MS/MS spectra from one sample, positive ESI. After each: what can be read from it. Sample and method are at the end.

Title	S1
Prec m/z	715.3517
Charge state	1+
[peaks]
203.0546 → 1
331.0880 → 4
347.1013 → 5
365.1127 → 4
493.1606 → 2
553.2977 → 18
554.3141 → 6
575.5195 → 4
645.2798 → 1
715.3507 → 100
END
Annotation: Ion C33H56NaO15+, likely [M+Na]+ of C33H56O15; structure open. This ion alone may not settle the call. (p = 0.77). Eluted at 4.0 min.
Annotated peaks: 715.3507 C33H56NaO15+ precursor; 553.2977 C27H46NaO10+; 331.0880 C10H19O12+; 203.0546 C8H11O6+

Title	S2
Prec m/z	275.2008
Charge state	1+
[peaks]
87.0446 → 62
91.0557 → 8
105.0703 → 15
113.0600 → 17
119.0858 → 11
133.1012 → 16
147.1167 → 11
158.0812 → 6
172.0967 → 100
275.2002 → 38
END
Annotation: Ion formula C18H27O2+; adduct and structure open. (p = 1.00). Eluted at 4.0 min.
Annotated peaks: 275.2002 C18H27O2+ precursor; 147.1167 C11H15+; 133.1012 C10H13+; 119.0858 C9H11+; 113.0600 C6H9O2+; 105.0703 C8H9+; 87.0446 C4H7O2+

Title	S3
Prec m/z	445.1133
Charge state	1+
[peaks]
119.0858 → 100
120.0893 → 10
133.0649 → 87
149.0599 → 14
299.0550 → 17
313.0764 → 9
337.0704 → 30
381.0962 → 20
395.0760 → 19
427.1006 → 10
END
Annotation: Ion C22H21O10+, likely [M+H]+ of C22H20O10; structure open. (p = 0.75). Eluted at 4.1 min.
Annotated peaks: 395.0760 C21H15O8+; 381.0962 C21H17O7+; 337.0704 C19H13O6+; 299.0550 C16H11O6+; 149.0599 C9H9O2+; 133.0649 C9H9O+; 119.0858 C9H11+

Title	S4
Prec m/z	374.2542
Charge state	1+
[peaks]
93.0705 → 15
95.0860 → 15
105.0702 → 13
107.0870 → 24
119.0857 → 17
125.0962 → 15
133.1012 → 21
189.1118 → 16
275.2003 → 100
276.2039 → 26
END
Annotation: Tentative formulas, best first: C19H36NO6+ (score 0.47, explains 76%). Small ions: 133.1012 C10H13+, 119.0857 C9H11+, 105.0702 C8H9+, 95.0860 C7H11+, 93.0705 C7H9+. Eluted at 4.1 min.

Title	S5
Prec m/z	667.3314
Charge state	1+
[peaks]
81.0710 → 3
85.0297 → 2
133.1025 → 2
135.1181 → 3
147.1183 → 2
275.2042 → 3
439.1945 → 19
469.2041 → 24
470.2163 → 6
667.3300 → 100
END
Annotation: Ion C32H52NaO13+, likely [M+Na]+ of C32H52O13; structure open. This ion alone may not settle the call. (p = 0.86). Eluted at 4.1 min.
Annotated peaks: 667.3300 C32H52NaO13+ precursor; 470.2163 C23H34O10+•; 469.2041 C21H34NaO10+; 439.1945 C20H32NaO9+; 135.1181 C10H15+; 133.1025 C10H13+; 81.0710 C6H9+

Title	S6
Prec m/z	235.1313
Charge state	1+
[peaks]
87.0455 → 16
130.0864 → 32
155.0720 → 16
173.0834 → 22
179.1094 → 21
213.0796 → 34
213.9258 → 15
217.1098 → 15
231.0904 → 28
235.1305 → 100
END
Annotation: Ion formula C12H20NaO3+; adduct and structure open. This ion alone may not settle the call. Eluted at 4.1 min.

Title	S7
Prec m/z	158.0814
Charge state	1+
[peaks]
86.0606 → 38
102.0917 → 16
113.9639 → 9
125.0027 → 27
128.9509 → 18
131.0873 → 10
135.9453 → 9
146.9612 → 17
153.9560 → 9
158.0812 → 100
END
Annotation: Tentative composition C7H12NO3+. This ion alone may not settle the call. Eluted at 4.1 min.

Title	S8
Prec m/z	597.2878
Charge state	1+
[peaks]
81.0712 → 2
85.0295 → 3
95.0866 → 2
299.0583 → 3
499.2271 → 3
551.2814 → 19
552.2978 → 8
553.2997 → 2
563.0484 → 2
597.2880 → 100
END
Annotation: Tentative composition C28H46NaO12+. This ion alone may not settle the call. Eluted at 4.2 min.

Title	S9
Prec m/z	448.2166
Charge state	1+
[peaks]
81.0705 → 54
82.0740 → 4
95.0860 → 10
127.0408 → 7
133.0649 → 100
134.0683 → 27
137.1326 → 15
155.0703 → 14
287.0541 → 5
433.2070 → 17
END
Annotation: Ion C20H34NO10+, likely [M+NH4]+ of C20H30O10; structure open. (p = 0.77). Eluted at 4.2 min.
Annotated peaks: 155.0703 C8H11O3+; 137.1326 C10H17+; 133.0649 C9H9O+; 95.0860 C7H11+; 81.0705 C6H9+

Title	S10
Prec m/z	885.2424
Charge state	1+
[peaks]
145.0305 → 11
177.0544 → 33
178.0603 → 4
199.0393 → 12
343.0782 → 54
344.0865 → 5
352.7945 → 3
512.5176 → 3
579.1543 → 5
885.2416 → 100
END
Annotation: Tentatively COc1cc(C=CC(=O)OCC2OC(COC(C)=O)(OC3OC(COC(C)=O)C(O)C(OC(C)=O)C3OC(C)=O)C(OC(=O)C=Cc3ccc(O)c(OC)c3)C2O)ccc1O or a related isomer (C40H46O21, [M+Na]+). (p = 0.53). Eluted at 4.2 min.
Candidates for C40H46O21 [M+Na]+, with the chance of each: COc1cc(C=CC(=O)OCC2OC(COC(C)=O)(OC3OC(COC(C)=O)C(OC(C)=O)C(O)C3OC(C)=O)C(OC(=O)C=Cc3ccc(O)c(OC)c3)C2O)ccc1O: 0.30; COc1cc(C=CC(=O)OCC2OC(COC(C)=O)(OC3OC(COC(C)=O)C(O)C(OC(C)=O)C3OC(C)=O)C(OC(=O)C=Cc3ccc(O)c(OC)c3)C2O)ccc1O: 0.19; COc1cc(C=CC(=O)OCC2OC(COC(C)=O)(OC3OC(COC(C)=O)C(OC(C)=O)C(OC(C)=O)C3O)C(OC(=O)C=Cc3ccc(O)c(OC)c3)C2O)ccc1O: 0.12; COc1cc(C=CC(=O)OCC2OC(CO)(OC3OC(COC(C)=O)C(OC(C)=O)C(OC(C)=O)C3OC(C)=O)C(OC(=O)C=Cc3ccc(O)c(OC)c3)C2O)ccc1O: 0.06; none of these: 0.33
Annotated peaks: 885.2416 C40H46NaO21+ precursor; 579.1543 C21H32NaO17+; 343.0782 C16H16NaO7+; 199.0393 C12H7O3+; 177.0544 C10H9O3+

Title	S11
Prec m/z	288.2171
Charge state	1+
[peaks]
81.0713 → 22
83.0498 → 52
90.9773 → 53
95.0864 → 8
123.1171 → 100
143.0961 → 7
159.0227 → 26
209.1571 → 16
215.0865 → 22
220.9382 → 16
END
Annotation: Ion C15H30NO4+, likely [M+NH4]+ of C15H26O4; structure open. Eluted at 4.2 min.

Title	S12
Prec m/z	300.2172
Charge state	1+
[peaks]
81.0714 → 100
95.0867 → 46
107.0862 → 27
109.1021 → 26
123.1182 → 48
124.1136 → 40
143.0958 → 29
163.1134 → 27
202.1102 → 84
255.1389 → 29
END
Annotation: Tentative composition C16H30NO4+. Eluted at 4.2 min.

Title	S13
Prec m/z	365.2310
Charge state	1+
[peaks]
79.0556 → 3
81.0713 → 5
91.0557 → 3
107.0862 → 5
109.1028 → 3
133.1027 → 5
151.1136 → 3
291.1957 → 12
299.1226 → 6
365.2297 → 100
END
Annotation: Small ions: 107.0862 C8H11+. Eluted at 4.2 min.

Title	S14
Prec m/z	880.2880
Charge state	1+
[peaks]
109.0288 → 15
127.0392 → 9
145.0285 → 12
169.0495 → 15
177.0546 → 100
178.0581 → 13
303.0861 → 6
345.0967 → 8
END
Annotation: Tentatively COc1cc(C=CC(=O)OCC2OC(COC(C)=O)(OC3OC(COC(C)=O)C(O)C(OC(C)=O)C3OC(C)=O)C(OC(=O)C=Cc3ccc(O)c(OC)c3)C2O)ccc1O or a related isomer (C40H46O21, [M+NH4]+). (p = 0.53). Eluted at 4.2 min.
Candidates for C40H46O21 [M+NH4]+, with the chance of each: COc1cc(C=CC(=O)OCC2OC(COC(C)=O)(OC3OC(COC(C)=O)C(OC(C)=O)C(O)C3OC(C)=O)C(OC(=O)C=Cc3ccc(O)c(OC)c3)C2O)ccc1O: 0.30; COc1cc(C=CC(=O)OCC2OC(COC(C)=O)(OC3OC(COC(C)=O)C(O)C(OC(C)=O)C3OC(C)=O)C(OC(=O)C=Cc3ccc(O)c(OC)c3)C2O)ccc1O: 0.19; COc1cc(C=CC(=O)OCC2OC(COC(C)=O)(OC3OC(COC(C)=O)C(OC(C)=O)C(OC(C)=O)C3O)C(OC(=O)C=Cc3ccc(O)c(OC)c3)C2O)ccc1O: 0.09; none of these: 0.42
Annotated peaks: 345.0967 C18H17O7+; 303.0861 C16H15O6+; 177.0546 C10H9O3+; 169.0495 C8H9O4+; 145.0285 C9H5O2+; 127.0392 C6H7O3+; 109.0288 C6H5O2+

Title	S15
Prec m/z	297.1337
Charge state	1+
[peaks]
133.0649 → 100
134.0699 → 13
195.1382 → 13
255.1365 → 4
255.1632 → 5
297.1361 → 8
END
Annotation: Ion C15H21O6+, likely [M+H]+ of C15H20O6; structure open. (p = 0.76). Eluted at 4.2 min.
Annotated peaks: 297.1361 C15H21O6+ precursor; 195.1382 C12H19O2+; 133.0649 C9H9O+

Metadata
Sample origin: Zea mays
Instrument: Q-Exactive
Health: healthy
Method: Q-Exactive LC-MS/MS
Dataset: 3D-Maize I
